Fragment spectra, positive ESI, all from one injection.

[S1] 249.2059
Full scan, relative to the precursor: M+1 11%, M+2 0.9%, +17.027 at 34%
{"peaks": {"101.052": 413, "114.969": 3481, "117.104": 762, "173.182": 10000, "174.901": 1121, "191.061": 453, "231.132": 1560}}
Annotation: Likely inorganic or metal-containing ion. A better scan would help confirm this. Estimated probability 0.78. tR 38.7 min. CE 35.

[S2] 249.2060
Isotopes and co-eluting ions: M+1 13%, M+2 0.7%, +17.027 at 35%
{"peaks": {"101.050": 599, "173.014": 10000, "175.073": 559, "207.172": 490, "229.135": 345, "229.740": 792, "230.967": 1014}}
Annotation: Likely inorganic or metal-containing ion. A better scan would help confirm this. Estimated probability 0.78. tR 38.7 min. CE 35.

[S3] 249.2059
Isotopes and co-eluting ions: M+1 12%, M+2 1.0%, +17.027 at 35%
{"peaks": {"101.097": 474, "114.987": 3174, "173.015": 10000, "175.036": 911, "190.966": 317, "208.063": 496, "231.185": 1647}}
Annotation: Likely inorganic or metal-containing ion. A better scan would help confirm this. Estimated probability 0.78. tR 38.7 min. CE 35.

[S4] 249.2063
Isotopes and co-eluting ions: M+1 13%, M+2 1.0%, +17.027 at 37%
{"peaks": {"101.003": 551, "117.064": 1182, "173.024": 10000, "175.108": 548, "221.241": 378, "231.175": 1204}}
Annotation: Likely inorganic or metal-containing ion. A better scan would help confirm this. Estimated probability 0.78. tR 38.8 min. CE 35.

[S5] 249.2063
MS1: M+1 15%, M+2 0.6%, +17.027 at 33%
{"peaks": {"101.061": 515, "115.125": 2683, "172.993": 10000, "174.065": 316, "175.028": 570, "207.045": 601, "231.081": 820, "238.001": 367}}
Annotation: Likely inorganic or metal-containing ion. A better scan would help confirm this. Estimated probability 0.78. tR 38.8 min. CE 35.

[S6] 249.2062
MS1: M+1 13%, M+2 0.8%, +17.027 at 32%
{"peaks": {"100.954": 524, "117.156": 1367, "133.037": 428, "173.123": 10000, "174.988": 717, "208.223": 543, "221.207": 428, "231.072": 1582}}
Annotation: Likely inorganic or metal-containing ion. A better scan would help confirm this. Estimated probability 0.78. tR 39.3 min. CE 35.

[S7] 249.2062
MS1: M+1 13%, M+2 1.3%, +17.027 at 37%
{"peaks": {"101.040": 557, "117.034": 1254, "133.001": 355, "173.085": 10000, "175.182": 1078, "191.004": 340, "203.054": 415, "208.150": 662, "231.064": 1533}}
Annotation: Likely inorganic or metal-containing ion. A better scan would help confirm this. Estimated probability 0.78. tR 39.3 min. CE 35.

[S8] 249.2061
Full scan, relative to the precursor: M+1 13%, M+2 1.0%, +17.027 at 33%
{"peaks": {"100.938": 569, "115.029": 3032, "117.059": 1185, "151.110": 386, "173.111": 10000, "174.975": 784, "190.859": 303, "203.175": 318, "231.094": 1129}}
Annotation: Likely inorganic or metal-containing ion. A better scan would help confirm this. Estimated probability 0.78. tR 39.4 min. CE 35.

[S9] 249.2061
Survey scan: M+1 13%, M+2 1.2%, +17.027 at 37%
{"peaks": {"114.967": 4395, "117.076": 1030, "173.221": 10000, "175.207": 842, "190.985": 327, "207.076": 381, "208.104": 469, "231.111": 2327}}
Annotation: Likely inorganic or metal-containing ion. A better scan would help confirm this. Estimated probability 0.78. tR 39.4 min. CE 35.

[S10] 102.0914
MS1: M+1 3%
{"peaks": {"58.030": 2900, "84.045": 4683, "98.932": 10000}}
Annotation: Best ion formula, uncertain: C5H12NO+. A better scan would help confirm this. Much of the strong signal is not assigned to this ion. tR 39.4 min. CE 35.

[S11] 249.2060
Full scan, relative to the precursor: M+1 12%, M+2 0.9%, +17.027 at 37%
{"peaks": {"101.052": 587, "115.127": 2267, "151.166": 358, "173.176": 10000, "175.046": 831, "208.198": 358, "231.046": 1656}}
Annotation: Likely inorganic or metal-containing ion. A better scan would help confirm this. Estimated probability 0.78. tR 39.4 min. CE 35.

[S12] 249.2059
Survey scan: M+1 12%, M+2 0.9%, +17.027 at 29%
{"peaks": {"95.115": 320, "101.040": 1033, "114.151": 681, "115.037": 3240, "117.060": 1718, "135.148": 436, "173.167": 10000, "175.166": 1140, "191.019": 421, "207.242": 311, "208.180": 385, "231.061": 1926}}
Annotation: Likely inorganic or metal-containing ion. A better scan would help confirm this. Estimated probability 0.78. tR 39.5 min. CE 35.

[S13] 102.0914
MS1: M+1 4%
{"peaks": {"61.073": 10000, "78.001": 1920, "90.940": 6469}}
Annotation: Best ion formula, uncertain: C5H12NO+. tR 39.5 min. CE 35.

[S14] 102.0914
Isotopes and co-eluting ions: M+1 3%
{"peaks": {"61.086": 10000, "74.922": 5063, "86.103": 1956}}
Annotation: Best ion formula, uncertain: C5H12NO+. A better scan would help confirm this. Much of the strong signal is not assigned to this ion. tR 39.7 min. CE 35.

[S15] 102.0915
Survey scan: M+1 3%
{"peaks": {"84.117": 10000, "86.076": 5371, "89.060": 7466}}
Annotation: Best ion formula, uncertain: C5H12NO+. A better scan would help confirm this. Much of the strong signal is not assigned to this ion. tR 39.9 min. CE 35.

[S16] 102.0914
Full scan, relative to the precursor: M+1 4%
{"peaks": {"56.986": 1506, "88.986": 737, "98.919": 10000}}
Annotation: Best ion formula, uncertain: C5H12NO+. A better scan would help confirm this. tR 40.0 min. CE 35.

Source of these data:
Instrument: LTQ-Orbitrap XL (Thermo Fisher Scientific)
Run details: a blank or control run
Dataset: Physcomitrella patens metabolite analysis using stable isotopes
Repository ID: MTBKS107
